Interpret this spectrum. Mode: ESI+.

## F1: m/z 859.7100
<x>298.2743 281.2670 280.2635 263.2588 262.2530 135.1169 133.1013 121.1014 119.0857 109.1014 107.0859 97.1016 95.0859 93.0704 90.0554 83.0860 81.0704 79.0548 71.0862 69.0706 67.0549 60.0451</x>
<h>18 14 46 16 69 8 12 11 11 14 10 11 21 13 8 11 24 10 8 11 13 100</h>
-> Low-mass fragments fit 119.0857 C9H11+, 109.1014 C8H13+, 107.0859 C8H11+, 97.1016 C7H13+, 95.0859 C7H11+, 93.0704 C7H9+, 90.0554 C3H8NO2+, 83.0860 C6H11+, 81.0704 C6H9+, 79.0548 C6H7+. Retention 8.7 min.

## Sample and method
Organism: Euphorbiaceae
Mass spectrometer: Q-Exactive Plus
Preparation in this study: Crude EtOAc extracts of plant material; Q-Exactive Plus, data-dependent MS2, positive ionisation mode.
Extract: ethyl acetate
Method: Q-Exactive Plus, ddMS2, positive mode
Setting: New Caledonia
Material: plant crude extract
Title: New Caledonian Euphorbiaceae part1
Tags: euphorbiaceae, new-caledonia
